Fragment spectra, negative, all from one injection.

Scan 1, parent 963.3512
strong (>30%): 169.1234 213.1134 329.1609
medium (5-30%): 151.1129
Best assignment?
By mass alone: 169.1234 C10H17O2-, 151.1129 C10H15O-. Collision energy 27.5.

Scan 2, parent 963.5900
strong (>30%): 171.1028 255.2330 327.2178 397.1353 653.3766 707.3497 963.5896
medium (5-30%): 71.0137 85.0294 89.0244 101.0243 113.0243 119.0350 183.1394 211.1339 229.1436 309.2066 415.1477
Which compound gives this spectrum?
By mass alone: 171.1028 C9H15O3-, 113.0243 C5H5O3-, 101.0243 C4H5O3-, 89.0244 C3H5O3-, 85.0294 C4H5O2-, 71.0137 C3H3O2-. Often a marker: 89.0244 (lactate); isomers are possible. Collision energy 27.5.

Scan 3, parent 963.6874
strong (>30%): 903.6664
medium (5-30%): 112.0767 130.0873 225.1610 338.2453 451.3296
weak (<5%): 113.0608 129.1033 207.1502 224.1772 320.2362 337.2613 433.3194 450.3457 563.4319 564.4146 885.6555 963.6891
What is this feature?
Precursor loses C2H4O2 to 903.6664. By mass alone: 130.0873 C6H12NO2-, 112.0767 C6H10NO-. Collision energy 27.5.

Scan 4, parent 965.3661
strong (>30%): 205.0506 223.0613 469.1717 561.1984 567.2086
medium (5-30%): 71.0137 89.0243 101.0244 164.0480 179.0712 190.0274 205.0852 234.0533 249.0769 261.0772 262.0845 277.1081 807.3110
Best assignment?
Tentative composition C46H61O22-. (p = 0.72). Collision energy 27.5.
Assigned peaks: 71.0137 C3H3O2-; 89.0243 C3H5O3-; 101.0244 C4H5O3-; 164.0480 C9H8O3-•; 179.0712 C10H11O3-; 190.0274 C10H6O4-•; 205.0506 C11H9O4-; 223.0613 C11H11O5-; 234.0533 C12H10O5-•; 249.0769 C13H13O5-; 261.0772 C14H13O5-; 262.0845 C14H14O5-•; 277.1081 C15H17O5-; 469.1717 C22H29O11-; 561.1984 C28H33O12-; 567.2086 C27H35O13-; 807.3110 C39H51O18-

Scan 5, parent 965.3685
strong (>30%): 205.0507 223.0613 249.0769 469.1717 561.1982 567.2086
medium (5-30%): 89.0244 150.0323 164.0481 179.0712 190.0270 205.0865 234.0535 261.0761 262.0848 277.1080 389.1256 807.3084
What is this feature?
Tentative composition C46H61O22-. (p = 0.72). Collision energy 27.5.
Assigned peaks: 89.0244 C3H5O3-; 150.0323 C8H6O3-•; 164.0481 C9H8O3-•; 179.0712 C10H11O3-; 190.0270 C10H6O4-•; 205.0507 C11H9O4-; 205.0865 C12H13O3-; 223.0613 C11H11O5-; 234.0535 C12H10O5-•; 249.0769 C13H13O5-; 261.0761 C14H13O5-; 262.0848 C14H14O5-•; 277.1080 C15H17O5-; 389.1256 C20H21O8-; 469.1717 C22H29O11-; 561.1982 C28H33O12-; 567.2086 C27H35O13-; 807.3084 C39H51O18-

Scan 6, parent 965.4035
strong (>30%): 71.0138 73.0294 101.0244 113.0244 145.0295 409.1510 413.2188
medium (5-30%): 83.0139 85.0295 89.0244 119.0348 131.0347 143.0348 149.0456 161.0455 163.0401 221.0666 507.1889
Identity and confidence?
By mass alone: 113.0244 C5H5O3-, 101.0244 C4H5O3-, 89.0244 C3H5O3-, 85.0295 C4H5O2-, 83.0139 C4H3O2-, 73.0294 C3H5O2-, 71.0138 C3H3O2-. Often a marker: 113.0244 (hexuronic acid or hexose fragment), 89.0244 (lactate); isomers are possible. Collision energy 27.5.

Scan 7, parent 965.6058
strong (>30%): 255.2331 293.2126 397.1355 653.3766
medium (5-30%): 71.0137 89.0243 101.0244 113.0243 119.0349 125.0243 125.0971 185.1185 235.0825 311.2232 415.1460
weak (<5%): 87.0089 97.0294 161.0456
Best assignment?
By mass alone: 125.0971 C8H13O-, 125.0243 C6H5O3-, 113.0243 C5H5O3-, 101.0244 C4H5O3-, 89.0243 C3H5O3-, 71.0137 C3H3O2-. Often a marker: 89.0243 (lactate); isomers are possible. Collision energy 27.5.

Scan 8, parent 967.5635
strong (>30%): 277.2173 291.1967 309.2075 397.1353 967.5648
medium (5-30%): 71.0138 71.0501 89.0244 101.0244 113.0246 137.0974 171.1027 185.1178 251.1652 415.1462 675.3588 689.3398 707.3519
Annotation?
By mass alone: 171.1027 C9H15O3-, 137.0974 C9H13O-, 113.0246 C5H5O3-, 101.0244 C4H5O3-, 89.0244 C3H5O3-, 71.0501 C4H7O-, 71.0138 C3H3O2-. Often a marker: 89.0244 (lactate); isomers are possible. Collision energy 27.5.

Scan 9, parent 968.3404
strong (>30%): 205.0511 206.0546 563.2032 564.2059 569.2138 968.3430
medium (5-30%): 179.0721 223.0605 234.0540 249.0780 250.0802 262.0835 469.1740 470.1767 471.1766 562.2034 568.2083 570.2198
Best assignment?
Unknown. Collision energy 27.5.

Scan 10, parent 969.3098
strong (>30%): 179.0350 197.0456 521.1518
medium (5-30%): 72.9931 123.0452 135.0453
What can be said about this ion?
By mass alone: 123.0452 C7H7O2-, 72.9931 C2HO3-. Collision energy 27.5.

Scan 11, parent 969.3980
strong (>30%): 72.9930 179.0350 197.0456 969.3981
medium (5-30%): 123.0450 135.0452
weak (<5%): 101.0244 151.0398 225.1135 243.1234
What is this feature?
By mass alone: 123.0450 C7H7O2-, 72.9930 C2HO3-. Collision energy 27.5.

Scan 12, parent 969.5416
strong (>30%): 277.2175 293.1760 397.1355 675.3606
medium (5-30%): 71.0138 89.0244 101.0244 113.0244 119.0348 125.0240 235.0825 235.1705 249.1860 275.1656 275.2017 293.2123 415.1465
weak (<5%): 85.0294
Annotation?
Tentative composition C50H81O18-. (p = 0.63). Collision energy 27.5.
Assigned peaks: 71.0138 C3H3O2-; 85.0294 C4H5O2-; 89.0244 C3H5O3-; 101.0244 C4H5O3-; 113.0244 C5H5O3-; 119.0348 C4H7O4-; 125.0240 C6H5O3-; 235.0825 C9H15O7-; 235.1705 C15H23O2-; 249.1860 C16H25O2-; 275.1656 C17H23O3-; 275.2017 C18H27O2-; 277.2175 C18H29O2-; 293.1760 C17H25O4-; 293.2123 C18H29O3-; 397.1355 C15H25O12-; 415.1465 C15H27O13-; 675.3606 C33H55O14-

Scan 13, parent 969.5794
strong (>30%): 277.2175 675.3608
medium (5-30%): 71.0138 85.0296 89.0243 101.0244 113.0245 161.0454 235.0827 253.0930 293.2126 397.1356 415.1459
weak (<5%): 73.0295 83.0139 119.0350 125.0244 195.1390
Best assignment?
By mass alone: 113.0245 C5H5O3-, 101.0244 C4H5O3-, 89.0243 C3H5O3-, 85.0296 C4H5O2-, 71.0138 C3H3O2-. Collision energy 27.5.

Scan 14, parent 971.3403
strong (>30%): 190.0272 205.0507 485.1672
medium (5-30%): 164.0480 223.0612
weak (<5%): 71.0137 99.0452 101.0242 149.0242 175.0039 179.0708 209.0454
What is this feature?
Tentative composition C44H59O24-. (p = 0.51). Collision energy 27.5.
Assigned peaks: 164.0480 C9H8O3-•; 190.0272 C10H6O4-•; 205.0507 C11H9O4-; 223.0612 C11H11O5-; 485.1672 C22H29O12-

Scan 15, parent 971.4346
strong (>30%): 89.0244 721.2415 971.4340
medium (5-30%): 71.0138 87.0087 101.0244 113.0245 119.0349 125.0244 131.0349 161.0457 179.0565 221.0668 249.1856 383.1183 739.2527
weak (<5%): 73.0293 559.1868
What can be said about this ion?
By mass alone: 161.0457 C6H9O5-, 125.0244 C6H5O3-, 113.0245 C5H5O3-, 101.0244 C4H5O3-, 89.0244 C3H5O3-, 87.0087 C3H3O3-, 73.0293 C3H5O2-, 71.0138 C3H3O2-. Often a marker: 161.0457 (hexose fragment), 113.0245 (hexuronic acid or hexose fragment), 89.0244 (lactate); isomers are possible. Collision energy 27.5.

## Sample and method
Organism listed for the study: Coptis chinensis
MS platform: Q Exactive
Dataset: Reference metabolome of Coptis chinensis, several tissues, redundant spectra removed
